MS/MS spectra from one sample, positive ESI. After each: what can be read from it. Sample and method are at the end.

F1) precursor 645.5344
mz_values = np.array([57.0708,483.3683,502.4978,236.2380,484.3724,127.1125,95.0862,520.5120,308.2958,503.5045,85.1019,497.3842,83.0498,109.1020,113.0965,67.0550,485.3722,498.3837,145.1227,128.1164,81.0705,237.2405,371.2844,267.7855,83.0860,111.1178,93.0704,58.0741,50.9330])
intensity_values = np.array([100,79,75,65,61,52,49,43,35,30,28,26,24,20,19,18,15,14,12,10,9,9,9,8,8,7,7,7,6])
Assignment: Ion formula probably C36H74N2O5P+. This ion alone may not settle the call. The spectrum may be mixed. Elutes at 32.1 min. Energy setting: 30.
Peak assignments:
- m/z 57.0708 C4H9+
- m/z 67.0550 C5H7+
- m/z 81.0705 C6H9+
- m/z 83.0498 C5H7O+
- m/z 83.0860 C6H11+
- m/z 85.1019 C6H13+
- m/z 93.0704 C7H9+
- m/z 95.0862 C7H11+
- m/z 109.1020 C8H13+
- m/z 111.1178 C8H15+
- m/z 113.0965 C7H13O+
- m/z 127.1125 C8H15O+
- m/z 145.1227 C8H17O2+
- m/z 236.2380 C16H30N+
- m/z 308.2958 C20H38NO+

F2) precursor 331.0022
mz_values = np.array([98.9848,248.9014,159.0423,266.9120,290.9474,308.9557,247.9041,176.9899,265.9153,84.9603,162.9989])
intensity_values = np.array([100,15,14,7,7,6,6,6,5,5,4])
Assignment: Reads as inorganic or metal-containing ion. Elutes at 32.7 min. Energy setting: 30.

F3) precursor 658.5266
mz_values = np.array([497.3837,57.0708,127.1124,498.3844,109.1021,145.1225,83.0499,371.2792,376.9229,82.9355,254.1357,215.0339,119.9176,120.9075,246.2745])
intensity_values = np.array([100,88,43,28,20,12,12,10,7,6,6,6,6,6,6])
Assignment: [M+NH4]+ of C37H68O8; a weak lead is CCCCC(CC)C(=O)OCC(COC(=O)C(CC)CCCC)(COC(=O)C(CC)CCCC)COC(=O)C(CC)CCCC or something close to it. Likely class: Carboxylic acids and derivatives. Elutes at 32.8 min. Energy setting: 30.
Candidates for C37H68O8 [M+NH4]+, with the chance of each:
- CCCCC(CC)C(=O)OCC(COC(=O)C(CC)CCCC)(COC(=O)C(CC)CCCC)COC(=O)C(CC)CCCC 0.24
- CCCC(CCC)C(=O)OCC(COC(=O)C(CCC)CCC)(COC(=O)C(CCC)CCC)COC(=O)C(CCC)CCC 0.13
- CC(C)C(C(=O)OCC(COC(=O)C(C(C)C)C(C)C)(COC(=O)C(C(C)C)C(C)C)COC(=O)C(C(C)C)C(C)C)C(C)C 0.05
- [3-octanoyloxy-2,2-bis(octanoyloxymethyl)propyl] octanoate, CCCCCCCC(=O)OCC(COC(=O)CCCCCCC)(COC(=O)CCCCCCC)COC(=O)CCCCCCC 0.04
- something else 0.54
Peak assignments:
- m/z 57.0708 C4H9+
- m/z 83.0499 C5H7O+
- m/z 109.1021 C8H13+
- m/z 127.1124 C8H15O+
- m/z 145.1225 C8H17O2+
- m/z 371.2792 C21H39O5+
- m/z 497.3837 C29H53O6+

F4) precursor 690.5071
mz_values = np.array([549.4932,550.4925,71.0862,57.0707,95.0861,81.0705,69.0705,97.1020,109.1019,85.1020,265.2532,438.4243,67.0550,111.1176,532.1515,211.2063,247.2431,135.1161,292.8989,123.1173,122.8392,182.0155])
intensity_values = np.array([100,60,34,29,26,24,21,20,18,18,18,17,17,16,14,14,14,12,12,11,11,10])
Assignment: Ion formula probably C37H73NO8P+. Likely class: Glycerophospholipids. Elutes at 32.9 min. Energy setting: 30.
Peak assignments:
- m/z 57.0707 C4H9+
- m/z 67.0550 C5H7+
- m/z 69.0705 C5H9+
- m/z 71.0862 C5H11+
- m/z 81.0705 C6H9+
- m/z 85.1020 C6H13+
- m/z 95.0861 C7H11+
- m/z 97.1020 C7H13+
- m/z 109.1019 C8H13+
- m/z 111.1176 C8H15+
- m/z 123.1173 C9H15+
- m/z 211.2063 C14H27O+
- m/z 247.2431 C18H31+
- m/z 265.2532 C18H33O+

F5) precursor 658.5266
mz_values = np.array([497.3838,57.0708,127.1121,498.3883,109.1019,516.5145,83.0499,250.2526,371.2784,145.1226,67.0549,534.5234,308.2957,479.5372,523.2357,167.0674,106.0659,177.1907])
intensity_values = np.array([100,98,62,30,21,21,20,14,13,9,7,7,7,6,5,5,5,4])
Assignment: Ion formula probably C37H72NO8+. Likely class: Carboxylic acids and derivatives. Elutes at 33.3 min. Energy setting: 30.
Peak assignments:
- m/z 57.0708 C4H9+
- m/z 67.0549 C5H7+
- m/z 83.0499 C5H7O+
- m/z 109.1019 C8H13+
- m/z 127.1121 C8H15O+
- m/z 145.1226 C8H17O2+
- m/z 308.2957 C20H38NO+
- m/z 497.3838 C29H53O6+
- m/z 516.5145 C35H66NO+

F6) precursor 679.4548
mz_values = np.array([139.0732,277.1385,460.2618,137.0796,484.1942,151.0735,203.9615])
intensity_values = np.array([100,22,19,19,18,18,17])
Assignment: Ion formula probably C37H68KO8+. This ion alone may not settle the call. Much of the strong signal is not assigned to this ion. Elutes at 33.4 min. Energy setting: 30.

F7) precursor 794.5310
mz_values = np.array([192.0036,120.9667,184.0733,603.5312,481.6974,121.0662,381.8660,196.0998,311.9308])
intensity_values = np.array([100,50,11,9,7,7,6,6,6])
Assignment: Probably PS O-36:3, C42H78NO9P, as [M+Na]+. Elutes at 33.4 min. Energy setting: 30.
Peak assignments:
- m/z 192.0036 C3H8NNaO5P+

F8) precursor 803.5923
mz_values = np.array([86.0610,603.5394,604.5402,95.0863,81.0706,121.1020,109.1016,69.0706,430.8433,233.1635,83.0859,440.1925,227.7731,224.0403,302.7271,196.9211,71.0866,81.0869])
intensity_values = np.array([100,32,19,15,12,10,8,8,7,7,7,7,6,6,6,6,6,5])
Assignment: No annotation. Elutes at 33.5 min. Energy setting: 30.

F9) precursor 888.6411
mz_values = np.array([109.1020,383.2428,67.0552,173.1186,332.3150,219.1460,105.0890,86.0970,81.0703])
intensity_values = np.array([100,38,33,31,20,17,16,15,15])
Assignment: Unknown. Elutes at 33.5 min. Energy setting: 30.

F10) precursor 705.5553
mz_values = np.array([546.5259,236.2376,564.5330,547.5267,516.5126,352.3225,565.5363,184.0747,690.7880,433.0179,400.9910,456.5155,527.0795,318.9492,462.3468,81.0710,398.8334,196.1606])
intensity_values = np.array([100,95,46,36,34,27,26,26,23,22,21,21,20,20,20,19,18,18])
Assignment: Ion formula probably C38H78N2O7P+. A better scan would help confirm this. Elutes at 33.6 min. Energy setting: 30.
Peak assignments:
- m/z 81.0710 C6H9+
- m/z 184.0747 C5H15NO4P+
- m/z 236.2376 C16H30N+
- m/z 352.3225 C22H42NO2+
- m/z 546.5259 C36H68NO2+

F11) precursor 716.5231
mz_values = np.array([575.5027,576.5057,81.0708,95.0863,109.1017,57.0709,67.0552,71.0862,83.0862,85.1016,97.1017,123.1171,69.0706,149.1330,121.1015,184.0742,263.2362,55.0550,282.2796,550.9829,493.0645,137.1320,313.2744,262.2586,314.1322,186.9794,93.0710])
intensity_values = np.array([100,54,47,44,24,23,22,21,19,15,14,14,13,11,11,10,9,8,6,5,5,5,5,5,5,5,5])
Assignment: Composition C39H75NO8P+; not identified further. Likely class: Glycerophospholipids. Elutes at 33.6 min. Energy setting: 30.
Peak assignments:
- m/z 55.0550 C4H7+
- m/z 57.0709 C4H9+
- m/z 67.0552 C5H7+
- m/z 69.0706 C5H9+
- m/z 71.0862 C5H11+
- m/z 81.0708 C6H9+
- m/z 83.0862 C6H11+
- m/z 85.1016 C6H13+
- m/z 93.0710 C7H9+
- m/z 95.0863 C7H11+
- m/z 97.1017 C7H13+
- m/z 109.1017 C8H13+
- m/z 121.1015 C9H13+
- m/z 123.1171 C9H15+
- m/z 137.1320 C10H17+
- m/z 149.1330 C11H17+
- m/z 184.0742 C5H15NO4P+
- m/z 186.9794 C6H4O5P+
- m/z 282.2796 C18H36NO+
- m/z 313.2744 C19H37O3+

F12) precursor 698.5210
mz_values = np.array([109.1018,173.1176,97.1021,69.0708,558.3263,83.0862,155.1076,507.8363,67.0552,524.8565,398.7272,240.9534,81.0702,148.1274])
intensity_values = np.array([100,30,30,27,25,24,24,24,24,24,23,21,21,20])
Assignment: Formula candidates: C39H72NO9+ 0.10. Elutes at 33.8 min. Energy setting: 30.

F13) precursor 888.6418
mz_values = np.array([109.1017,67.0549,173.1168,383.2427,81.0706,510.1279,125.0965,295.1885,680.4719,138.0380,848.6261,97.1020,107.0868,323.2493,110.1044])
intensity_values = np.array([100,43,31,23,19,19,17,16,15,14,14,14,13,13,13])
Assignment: No confident match or formula. Elutes at 34.1 min. Energy setting: 30.

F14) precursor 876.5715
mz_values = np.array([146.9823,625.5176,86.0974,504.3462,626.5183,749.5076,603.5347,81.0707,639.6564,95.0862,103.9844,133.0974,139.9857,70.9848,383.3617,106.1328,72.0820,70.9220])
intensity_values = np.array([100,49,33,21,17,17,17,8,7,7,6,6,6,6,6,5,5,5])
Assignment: No confident match or formula. Elutes at 35.0 min. Energy setting: 30.

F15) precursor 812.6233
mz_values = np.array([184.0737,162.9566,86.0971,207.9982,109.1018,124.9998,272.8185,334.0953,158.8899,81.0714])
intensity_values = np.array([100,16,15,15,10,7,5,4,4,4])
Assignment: No annotation. Elutes at 35.3 min. Energy setting: 30.

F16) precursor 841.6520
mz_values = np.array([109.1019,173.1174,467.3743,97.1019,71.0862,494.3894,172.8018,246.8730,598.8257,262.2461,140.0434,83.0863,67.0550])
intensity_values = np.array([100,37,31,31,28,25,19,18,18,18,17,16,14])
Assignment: Not annotated. Elutes at 35.7 min. Energy setting: 30.

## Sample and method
Species named by the depositors: Reticulitermes speratus
Mass spectrometer: Q Exactive
Sample: organism: Reticulitermes speratus; isolate: PKMC_MT552; sex: male; tissue: Primary king midgut content
